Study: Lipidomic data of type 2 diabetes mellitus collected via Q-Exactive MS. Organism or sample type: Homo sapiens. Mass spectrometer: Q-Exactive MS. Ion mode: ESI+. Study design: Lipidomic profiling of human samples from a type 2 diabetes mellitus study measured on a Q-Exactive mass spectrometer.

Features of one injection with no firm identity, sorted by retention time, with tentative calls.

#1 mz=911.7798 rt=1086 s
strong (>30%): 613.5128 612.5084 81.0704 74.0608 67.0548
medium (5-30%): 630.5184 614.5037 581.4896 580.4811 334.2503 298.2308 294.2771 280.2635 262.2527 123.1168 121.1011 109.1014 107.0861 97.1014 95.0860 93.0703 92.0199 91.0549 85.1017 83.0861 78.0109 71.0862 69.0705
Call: Ion formula probably C57H103N2O6+. Another ion of the same compound would help confirm this. Confidence 0.89.
Annotated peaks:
67.0548 C5H7+
69.0705 C5H9+
71.0862 C5H11+
74.0608 C3H8NO+
81.0704 C6H9+
83.0861 C6H11+
85.1017 C6H13+
91.0549 C7H7+
93.0703 C7H9+
95.0860 C7H11+
97.1014 C7H13+
107.0861 C8H11+
109.1014 C8H13+
121.1011 C9H13+
123.1168 C9H15+
262.2527 C18H32N+
280.2635 C18H34NO+
580.4811 C34H64N2O5+•
581.4896 C34H65N2O5+
614.5037 C38H66N2O4+•

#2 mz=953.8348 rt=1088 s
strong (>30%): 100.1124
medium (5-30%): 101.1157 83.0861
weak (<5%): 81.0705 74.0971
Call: Small ions: 100.1124 C6H14N+, 83.0861 C6H11+.

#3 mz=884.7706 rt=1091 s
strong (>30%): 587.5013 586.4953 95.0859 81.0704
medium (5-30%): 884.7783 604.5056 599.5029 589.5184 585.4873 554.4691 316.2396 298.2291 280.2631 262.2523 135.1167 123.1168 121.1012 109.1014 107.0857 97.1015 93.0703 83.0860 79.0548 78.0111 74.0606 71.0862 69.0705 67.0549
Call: Ion formula probably C56H102NO6+. Confidence 0.80.
Annotated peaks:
67.0549 C5H7+
69.0705 C5H9+
71.0862 C5H11+
79.0548 C6H7+
81.0704 C6H9+
83.0860 C6H11+
93.0703 C7H9+
95.0859 C7H11+
97.1015 C7H13+
107.0857 C8H11+
109.1014 C8H13+
121.1012 C9H13+
123.1168 C9H15+
135.1167 C10H15+
554.4691 C37H62O3+•
585.4873 C38H65O4+
586.4953 C38H66O4+•
589.5184 C38H69O4+
599.5029 C39H67O4+
884.7783 precursor

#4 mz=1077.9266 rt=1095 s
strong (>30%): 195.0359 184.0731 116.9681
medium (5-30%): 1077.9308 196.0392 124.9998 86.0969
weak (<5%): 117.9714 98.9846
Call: Ion formula probably C65H126N2O7P+. Confidence 0.58.
Annotated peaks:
86.0969 C5H12N+
124.9998 C2H6O4P+
184.0731 C5H15NO4P+
1077.9308 precursor

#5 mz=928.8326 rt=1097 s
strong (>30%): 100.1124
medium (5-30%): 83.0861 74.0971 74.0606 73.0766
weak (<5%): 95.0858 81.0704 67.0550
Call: Ion formula probably C59H110NO6+. Confidence 0.65.
Annotated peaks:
83.0861 C6H11+

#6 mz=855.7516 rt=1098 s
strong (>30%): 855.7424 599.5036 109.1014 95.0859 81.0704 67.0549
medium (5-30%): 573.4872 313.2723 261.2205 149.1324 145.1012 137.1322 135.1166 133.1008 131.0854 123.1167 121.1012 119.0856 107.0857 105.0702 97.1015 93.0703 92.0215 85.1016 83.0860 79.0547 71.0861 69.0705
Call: Small ions: 149.1324 C11H17+, 145.1012 C11H13+, 135.1166 C10H15+, 131.0854 C10H11+, 123.1167 C9H15+, 121.1012 C9H13+, 119.0856 C9H11+, 109.1014 C8H13+, 107.0857 C8H11+, 105.0702 C8H9+, 97.1015 C7H13+, 95.0859 C7H11+, 93.0703 C7H9+, 85.1016 C6H13+, 83.0860 C6H11+, 81.0704 C6H9+, 79.0547 C6H7+, 71.0861 C5H11+, 69.0705 C5H9+, 67.0549 C5H7+.

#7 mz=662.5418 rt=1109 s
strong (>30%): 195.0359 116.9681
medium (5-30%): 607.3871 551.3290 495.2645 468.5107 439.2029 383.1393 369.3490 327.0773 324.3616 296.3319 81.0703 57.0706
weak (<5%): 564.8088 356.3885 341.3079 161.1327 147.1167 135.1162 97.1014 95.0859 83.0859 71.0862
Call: Small ions: 81.0703 C6H9+, 57.0706 C4H9+.

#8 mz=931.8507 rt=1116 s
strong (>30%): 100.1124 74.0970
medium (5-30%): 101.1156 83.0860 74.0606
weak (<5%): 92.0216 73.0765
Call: Ion formula probably C59H112NO6+. What was isolated is the M+1 isotope of that ion. Confidence 0.85.

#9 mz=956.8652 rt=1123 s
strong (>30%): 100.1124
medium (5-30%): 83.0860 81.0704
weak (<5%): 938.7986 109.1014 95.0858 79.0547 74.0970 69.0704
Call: Small ions: 100.1124 C6H14N+, 83.0860 C6H11+, 81.0704 C6H9+.

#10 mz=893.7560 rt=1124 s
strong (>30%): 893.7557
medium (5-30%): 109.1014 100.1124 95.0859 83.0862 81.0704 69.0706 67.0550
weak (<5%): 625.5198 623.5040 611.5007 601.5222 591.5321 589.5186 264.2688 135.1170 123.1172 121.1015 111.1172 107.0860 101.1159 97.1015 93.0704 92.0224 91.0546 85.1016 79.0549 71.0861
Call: Ion formula C56H102NaO6+; adduct and structure open. Class: Glycerolipids. Confidence 0.94.
Annotated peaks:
67.0550 C5H7+
69.0706 C5H9+
71.0861 C5H11+
79.0549 C6H7+
81.0704 C6H9+
83.0862 C6H11+
85.1016 C6H13+
91.0546 C7H7+
93.0704 C7H9+
95.0859 C7H11+
97.1015 C7H13+
107.0860 C8H11+
109.1014 C8H13+
111.1172 C8H15+
121.1015 C9H13+
123.1172 C9H15+
135.1170 C10H15+
591.5321 C36H72NaO4+
601.5222 C39H69O4+
611.5007 C38H68NaO4+
623.5040 C39H68NaO4+
893.7557 precursor

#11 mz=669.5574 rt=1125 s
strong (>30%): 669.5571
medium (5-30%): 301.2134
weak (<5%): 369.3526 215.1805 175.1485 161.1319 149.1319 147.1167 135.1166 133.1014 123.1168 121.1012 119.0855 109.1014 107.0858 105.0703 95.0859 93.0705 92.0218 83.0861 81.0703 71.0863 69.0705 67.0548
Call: Ion formula C45H74NaO2+; adduct and structure open. Confidence 0.96.
Annotated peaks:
69.0705 C5H9+
71.0863 C5H11+
81.0703 C6H9+
83.0861 C6H11+
93.0705 C7H9+
95.0859 C7H11+
105.0703 C8H9+
107.0858 C8H11+
109.1014 C8H13+
121.1012 C9H13+
123.1168 C9H15+
133.1014 C10H13+
135.1166 C10H15+
147.1167 C11H15+
149.1319 C11H17+
161.1319 C12H17+
175.1485 C13H19+
369.3526 C27H45+
669.5571 precursor

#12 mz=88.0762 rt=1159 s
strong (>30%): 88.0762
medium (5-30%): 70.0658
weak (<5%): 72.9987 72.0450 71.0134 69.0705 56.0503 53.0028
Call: Ion formula C4H10NO+; adduct and structure open. Confidence 0.92.
Possible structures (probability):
Diethanolamine, OCCNCCO as [M+H-H2O]+, p=28%
1,2-dimethylaziridin-2-ol, CN1CC1(C)O as [M+H]+, p=5%
2-(1-Aziridinyl)ethanol, OCCN1CC1 as [M+H]+, p=4%
other, p=63%
Annotated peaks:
70.0658 C4H8N+ loss of H2O
72.0450 C3H6NO+ loss of CH4
88.0762 precursor

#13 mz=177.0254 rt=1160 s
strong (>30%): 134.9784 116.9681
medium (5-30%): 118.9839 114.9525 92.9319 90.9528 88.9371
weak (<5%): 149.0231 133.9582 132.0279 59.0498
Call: Likely inorganic or metal-containing ion. Confidence 0.80.

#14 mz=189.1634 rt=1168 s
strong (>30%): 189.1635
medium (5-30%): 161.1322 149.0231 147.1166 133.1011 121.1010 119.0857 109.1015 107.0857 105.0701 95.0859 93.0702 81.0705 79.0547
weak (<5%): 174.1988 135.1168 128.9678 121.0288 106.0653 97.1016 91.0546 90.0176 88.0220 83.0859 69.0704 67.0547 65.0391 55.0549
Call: Ion formula C14H21+; adduct and structure open. Confidence 1.00.
Annotated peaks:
67.0547 C5H7+
69.0704 C5H9+
79.0547 C6H7+
81.0705 C6H9+
91.0546 C7H7+ loss of C7H14
93.0702 C7H9+ loss of C7H12
95.0859 C7H11+ loss of C7H10
105.0701 C8H9+ loss of C6H12
107.0857 C8H11+ loss of C6H10
109.1015 C8H13+ loss of C6H8
119.0857 C9H11+ loss of C5H10
121.1010 C9H13+ loss of C5H8
133.1011 C10H13+ loss of C4H8
147.1166 C11H15+ loss of C3H6
161.1322 C12H17+ loss of C2H4
189.1635 precursor

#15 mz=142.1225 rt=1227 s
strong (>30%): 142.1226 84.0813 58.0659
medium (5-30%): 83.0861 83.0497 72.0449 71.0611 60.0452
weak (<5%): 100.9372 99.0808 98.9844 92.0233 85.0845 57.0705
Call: Likely formula C8H15NO ([M+H]+, ion C8H16NO+). Confidence 0.71.
Annotated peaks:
58.0659 C3H8N+ loss of C5H8O
60.0452 C2H6NO+ loss of C6H10
72.0449 C3H6NO+ loss of C5H10
83.0497 C5H7O+ loss of C3H9N
83.0861 C6H11+ loss of C2H5NO
84.0813 C5H10N+ loss of C3H6O
99.0808 C6H11O+ loss of C2H5N
142.1226 precursor

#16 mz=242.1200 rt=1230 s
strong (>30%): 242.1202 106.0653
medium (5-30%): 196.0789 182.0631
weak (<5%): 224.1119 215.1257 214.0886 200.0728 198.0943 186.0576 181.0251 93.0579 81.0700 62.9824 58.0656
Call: Tentative formulas, best first: C12H20NO2S+ 0.14. Precursor loses C2H4 to 214.0886, C2H6O to 196.0789. Small ions: 106.0653 C7H8N+, 81.0700 C6H9+.

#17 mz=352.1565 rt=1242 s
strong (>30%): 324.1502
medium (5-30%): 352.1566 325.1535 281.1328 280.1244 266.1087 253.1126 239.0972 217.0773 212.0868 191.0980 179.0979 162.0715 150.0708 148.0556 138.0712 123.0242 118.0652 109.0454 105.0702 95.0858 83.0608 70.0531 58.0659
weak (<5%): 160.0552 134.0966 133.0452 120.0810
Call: Small ions: 118.0652 C8H8N+, 105.0702 C8H9+, 95.0858 C7H11+, 83.0608 C4H7N2+.

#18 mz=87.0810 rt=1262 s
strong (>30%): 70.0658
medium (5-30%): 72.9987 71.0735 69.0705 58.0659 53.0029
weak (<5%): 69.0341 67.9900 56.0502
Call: Precursor loses H2O to 69.0705. Small ions: 69.0705 C5H9+.

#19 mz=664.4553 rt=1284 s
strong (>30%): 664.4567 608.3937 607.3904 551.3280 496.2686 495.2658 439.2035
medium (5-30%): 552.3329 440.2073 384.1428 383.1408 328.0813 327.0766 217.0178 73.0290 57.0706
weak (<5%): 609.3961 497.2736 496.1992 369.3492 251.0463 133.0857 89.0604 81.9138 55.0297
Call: [M+H]+ of C42H63O4P; a weak lead is Tris(2,4-di-tert-butylphenyl)phosphate, CC(C)(C)c1ccc(OP(=O)(Oc2ccc(C(C)(C)C)cc2C(C)(C)C)Oc2ccc(C(C)(C)C)cc2C(C)(C)C)c(C(C)(C)C)c1 or something close to it. What was isolated is the M+1 isotope of that ion. Confidence 0.54.
